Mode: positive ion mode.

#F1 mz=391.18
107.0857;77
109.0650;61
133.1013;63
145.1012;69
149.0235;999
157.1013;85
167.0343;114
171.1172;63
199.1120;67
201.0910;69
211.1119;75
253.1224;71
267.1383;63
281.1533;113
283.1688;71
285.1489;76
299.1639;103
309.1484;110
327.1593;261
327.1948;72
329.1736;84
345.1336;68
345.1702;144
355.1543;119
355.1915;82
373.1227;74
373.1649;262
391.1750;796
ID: Low-mass fragments fit 171.1172 C13H15+, 157.1013 C12H13+, 145.1012 C11H13+, 133.1013 C10H13+, 109.0650 C7H9O+, 107.0857 C8H11+. Formula: undetermined. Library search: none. It comes off at 372 s.

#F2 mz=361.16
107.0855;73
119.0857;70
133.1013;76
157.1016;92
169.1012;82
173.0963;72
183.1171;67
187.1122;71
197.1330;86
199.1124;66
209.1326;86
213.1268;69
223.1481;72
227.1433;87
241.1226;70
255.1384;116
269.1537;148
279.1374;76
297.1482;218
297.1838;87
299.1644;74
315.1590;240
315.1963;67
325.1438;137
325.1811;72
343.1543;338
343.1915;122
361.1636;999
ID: Low-mass fragments fit 169.1012 C13H13+, 157.1016 C12H13+, 133.1013 C10H13+, 119.0857 C9H11+, 107.0855 C8H11+. Formula: undetermined. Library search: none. It comes off at 367 s.

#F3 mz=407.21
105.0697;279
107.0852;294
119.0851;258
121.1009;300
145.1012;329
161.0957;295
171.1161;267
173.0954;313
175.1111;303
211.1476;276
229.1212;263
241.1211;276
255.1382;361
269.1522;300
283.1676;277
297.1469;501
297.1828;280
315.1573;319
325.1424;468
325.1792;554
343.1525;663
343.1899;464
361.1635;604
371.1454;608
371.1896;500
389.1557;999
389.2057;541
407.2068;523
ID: Low-mass fragments fit 145.1012 C11H13+, 121.1009 C9H13+, 119.0851 C9H11+, 107.0852 C8H11+, 105.0697 C8H9+. Formula: undetermined. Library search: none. It comes off at 376 s.

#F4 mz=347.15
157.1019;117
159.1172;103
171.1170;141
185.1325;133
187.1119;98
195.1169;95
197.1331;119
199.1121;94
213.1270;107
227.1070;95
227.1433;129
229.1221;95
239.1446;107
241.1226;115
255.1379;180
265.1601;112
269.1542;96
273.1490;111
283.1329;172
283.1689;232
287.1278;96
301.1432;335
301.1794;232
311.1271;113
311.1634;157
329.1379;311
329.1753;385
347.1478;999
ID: Low-mass fragments fit 171.1170 C13H15+, 159.1172 C12H15+, 157.1019 C12H13+. Formula: undetermined. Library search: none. It comes off at 371 s.

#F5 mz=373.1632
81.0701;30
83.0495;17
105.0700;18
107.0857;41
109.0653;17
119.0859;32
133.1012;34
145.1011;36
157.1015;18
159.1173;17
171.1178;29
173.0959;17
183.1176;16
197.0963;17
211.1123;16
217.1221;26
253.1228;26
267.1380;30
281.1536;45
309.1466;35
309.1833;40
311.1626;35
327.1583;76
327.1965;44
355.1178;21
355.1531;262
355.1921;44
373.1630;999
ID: Low-mass fragments fit 159.1173 C12H15+, 157.1015 C12H13+, 145.1011 C11H13+, 133.1012 C10H13+, 119.0859 C9H11+, 109.0653 C7H9O+, 107.0857 C8H11+, 105.0700 C8H9+, 83.0495 C5H7O+, 81.0701 C6H9+. Formula: undetermined. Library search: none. It comes off at 368 s.

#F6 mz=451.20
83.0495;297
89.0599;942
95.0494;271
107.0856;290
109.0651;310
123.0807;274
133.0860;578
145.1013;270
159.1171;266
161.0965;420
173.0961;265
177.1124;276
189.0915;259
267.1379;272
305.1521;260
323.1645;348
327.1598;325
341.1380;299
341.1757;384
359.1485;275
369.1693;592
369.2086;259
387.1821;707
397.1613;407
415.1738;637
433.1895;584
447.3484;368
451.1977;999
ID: Low-mass fragments fit 159.1171 C12H15+, 145.1013 C11H13+, 133.0860 C6H13O3+, 123.0807 C8H11O+, 109.0651 C7H9O+, 107.0856 C8H11+, 95.0494 C6H7O+, 89.0599 C4H9O2+, 83.0495 C5H7O+. Often a marker: 133.0860 (polyethylene glycol unit), 89.0599 (polyethylene glycol unit); isomers are possible. Formula: undetermined. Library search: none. It comes off at 358 s.

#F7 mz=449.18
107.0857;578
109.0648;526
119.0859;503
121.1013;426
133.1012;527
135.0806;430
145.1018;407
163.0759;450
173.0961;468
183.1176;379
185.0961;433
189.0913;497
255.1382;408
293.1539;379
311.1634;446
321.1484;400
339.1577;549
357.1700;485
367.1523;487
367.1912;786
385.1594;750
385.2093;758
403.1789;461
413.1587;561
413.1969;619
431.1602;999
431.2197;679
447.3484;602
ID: Low-mass fragments fit 145.1018 C11H13+, 135.0806 C9H11O+, 133.1012 C10H13+, 121.1013 C9H13+, 119.0859 C9H11+, 109.0648 C7H9O+, 107.0857 C8H11+. Formula: undetermined. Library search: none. It comes off at 372 s.

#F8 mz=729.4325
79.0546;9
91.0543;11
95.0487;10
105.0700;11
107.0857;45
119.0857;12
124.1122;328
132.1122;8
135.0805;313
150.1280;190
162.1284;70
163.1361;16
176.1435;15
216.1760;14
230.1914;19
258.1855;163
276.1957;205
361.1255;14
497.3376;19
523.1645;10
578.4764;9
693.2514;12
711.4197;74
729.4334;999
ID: Low-mass fragments fit 162.1284 C11H16N+, 150.1280 C10H16N+, 135.0805 C9H11O+, 124.1122 C8H14N+, 107.0857 C8H11+. Formula: undetermined. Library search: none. It comes off at 352 s.

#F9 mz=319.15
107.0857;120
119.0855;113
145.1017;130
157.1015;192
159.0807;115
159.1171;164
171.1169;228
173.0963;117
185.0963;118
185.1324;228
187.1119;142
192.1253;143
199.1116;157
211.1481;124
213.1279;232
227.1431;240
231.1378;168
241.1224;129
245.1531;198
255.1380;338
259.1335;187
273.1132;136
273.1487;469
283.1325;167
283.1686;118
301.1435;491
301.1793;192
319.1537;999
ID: Low-mass fragments fit 159.1171 C12H15+, 157.1015 C12H13+, 145.1017 C11H13+, 119.0855 C9H11+, 107.0857 C8H11+. Formula: undetermined. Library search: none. It comes off at 355 s.

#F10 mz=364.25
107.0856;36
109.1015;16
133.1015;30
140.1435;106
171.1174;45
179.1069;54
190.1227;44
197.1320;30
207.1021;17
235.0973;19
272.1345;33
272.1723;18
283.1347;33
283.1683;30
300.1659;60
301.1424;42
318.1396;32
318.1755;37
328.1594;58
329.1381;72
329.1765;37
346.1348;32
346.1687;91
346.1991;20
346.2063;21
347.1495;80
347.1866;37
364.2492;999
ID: Low-mass fragments fit 171.1174 C13H15+, 140.1435 C9H18N+, 133.1015 C10H13+, 109.1015 C8H13+, 107.0856 C8H11+. Formula: undetermined. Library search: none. It comes off at 364 s.

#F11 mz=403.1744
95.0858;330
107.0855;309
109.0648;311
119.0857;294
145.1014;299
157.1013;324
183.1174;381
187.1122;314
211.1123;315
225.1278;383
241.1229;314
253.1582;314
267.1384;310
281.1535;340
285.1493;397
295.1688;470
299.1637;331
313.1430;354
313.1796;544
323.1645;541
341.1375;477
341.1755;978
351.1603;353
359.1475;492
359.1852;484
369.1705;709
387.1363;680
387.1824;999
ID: Likely metal adduct ion. It comes off at 372 s.

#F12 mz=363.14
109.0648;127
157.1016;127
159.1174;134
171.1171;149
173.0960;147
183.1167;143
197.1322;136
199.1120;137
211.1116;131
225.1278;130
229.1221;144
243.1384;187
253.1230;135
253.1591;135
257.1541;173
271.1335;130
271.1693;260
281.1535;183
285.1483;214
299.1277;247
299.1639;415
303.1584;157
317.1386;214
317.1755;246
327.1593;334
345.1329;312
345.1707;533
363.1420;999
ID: Low-mass fragments fit 171.1171 C13H15+, 159.1174 C12H15+, 157.1016 C12H13+, 109.0648 C7H9O+. Formula: undetermined. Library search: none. It comes off at 361 s.

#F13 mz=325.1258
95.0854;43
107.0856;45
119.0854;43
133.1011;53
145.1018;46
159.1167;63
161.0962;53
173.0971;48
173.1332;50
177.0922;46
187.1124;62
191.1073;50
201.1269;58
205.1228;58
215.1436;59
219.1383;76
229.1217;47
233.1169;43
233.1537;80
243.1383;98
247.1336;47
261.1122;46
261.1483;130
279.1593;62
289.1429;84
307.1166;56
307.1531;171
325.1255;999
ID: Low-mass fragments fit 173.1332 C13H17+, 159.1167 C12H15+, 145.1018 C11H13+, 133.1011 C10H13+, 119.0854 C9H11+, 107.0856 C8H11+, 95.0854 C7H11+. Formula: undetermined. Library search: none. It comes off at 362 s.

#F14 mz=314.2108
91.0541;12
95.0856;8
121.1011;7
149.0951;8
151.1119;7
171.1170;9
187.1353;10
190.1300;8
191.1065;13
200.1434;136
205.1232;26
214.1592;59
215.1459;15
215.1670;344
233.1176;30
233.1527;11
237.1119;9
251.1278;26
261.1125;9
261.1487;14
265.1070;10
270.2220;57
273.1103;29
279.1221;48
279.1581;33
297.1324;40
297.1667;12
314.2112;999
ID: Formula: undetermined. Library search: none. It comes off at 365 s.

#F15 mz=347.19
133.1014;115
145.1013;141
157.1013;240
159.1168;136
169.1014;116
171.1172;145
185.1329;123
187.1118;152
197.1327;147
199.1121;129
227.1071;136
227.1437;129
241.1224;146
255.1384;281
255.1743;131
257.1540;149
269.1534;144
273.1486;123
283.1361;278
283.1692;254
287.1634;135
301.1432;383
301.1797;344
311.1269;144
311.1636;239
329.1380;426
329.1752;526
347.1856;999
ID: Low-mass fragments fit 171.1172 C13H15+, 169.1014 C13H13+, 159.1168 C12H15+, 157.1013 C12H13+, 145.1013 C11H13+, 133.1014 C10H13+. Formula: undetermined. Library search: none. It comes off at 376 s.

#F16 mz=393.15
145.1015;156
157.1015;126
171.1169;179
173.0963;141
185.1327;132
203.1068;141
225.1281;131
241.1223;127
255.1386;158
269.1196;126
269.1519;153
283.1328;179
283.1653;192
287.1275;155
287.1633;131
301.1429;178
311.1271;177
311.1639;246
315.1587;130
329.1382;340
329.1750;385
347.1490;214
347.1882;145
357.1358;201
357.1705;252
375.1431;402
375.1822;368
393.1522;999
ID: Probably not a sample metabolite as such: calcium adduct ion, CaC15H31NO6S+. It comes off at 360 s.

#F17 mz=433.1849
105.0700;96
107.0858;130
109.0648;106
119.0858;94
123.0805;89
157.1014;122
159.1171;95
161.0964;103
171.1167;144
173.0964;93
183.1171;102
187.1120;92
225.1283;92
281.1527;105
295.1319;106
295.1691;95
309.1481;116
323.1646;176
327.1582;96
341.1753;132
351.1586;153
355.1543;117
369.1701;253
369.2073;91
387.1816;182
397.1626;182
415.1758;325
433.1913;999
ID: Low-mass fragments fit 171.1167 C13H15+, 159.1171 C12H15+, 157.1014 C12H13+, 123.0805 C8H11O+, 119.0858 C9H11+, 109.0648 C7H9O+, 107.0858 C8H11+, 105.0700 C8H9+. Formula: undetermined. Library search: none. It comes off at 356 s.

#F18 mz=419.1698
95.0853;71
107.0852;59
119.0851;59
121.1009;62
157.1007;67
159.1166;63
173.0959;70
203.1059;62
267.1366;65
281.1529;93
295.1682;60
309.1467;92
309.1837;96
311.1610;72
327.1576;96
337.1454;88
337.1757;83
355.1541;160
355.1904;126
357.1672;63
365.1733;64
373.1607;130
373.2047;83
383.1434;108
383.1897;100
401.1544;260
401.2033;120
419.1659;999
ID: Low-mass fragments fit 159.1166 C12H15+, 121.1009 C9H13+, 119.0851 C9H11+, 107.0852 C8H11+, 95.0853 C7H11+. Formula: undetermined. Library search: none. It comes off at 365 s.

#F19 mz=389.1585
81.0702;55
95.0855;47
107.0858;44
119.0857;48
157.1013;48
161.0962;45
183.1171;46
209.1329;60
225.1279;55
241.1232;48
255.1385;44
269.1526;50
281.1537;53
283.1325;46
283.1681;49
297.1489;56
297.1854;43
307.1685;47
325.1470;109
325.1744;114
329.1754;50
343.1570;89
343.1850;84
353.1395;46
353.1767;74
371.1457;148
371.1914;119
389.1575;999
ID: Low-mass fragments fit 157.1013 C12H13+, 119.0857 C9H11+, 107.0858 C8H11+, 95.0855 C7H11+, 81.0702 C6H9+. Formula: undetermined. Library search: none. It comes off at 359 s.

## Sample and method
Source given for the study: environmental samples
MS platform: Q Exactive
Preparation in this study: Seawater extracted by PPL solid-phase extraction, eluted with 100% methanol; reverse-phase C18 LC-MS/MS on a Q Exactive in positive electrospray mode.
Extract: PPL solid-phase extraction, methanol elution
Material: seawater dissolved organic matter
Latitude and longitude as deposited: 34.85 N, 121.51 W
Method: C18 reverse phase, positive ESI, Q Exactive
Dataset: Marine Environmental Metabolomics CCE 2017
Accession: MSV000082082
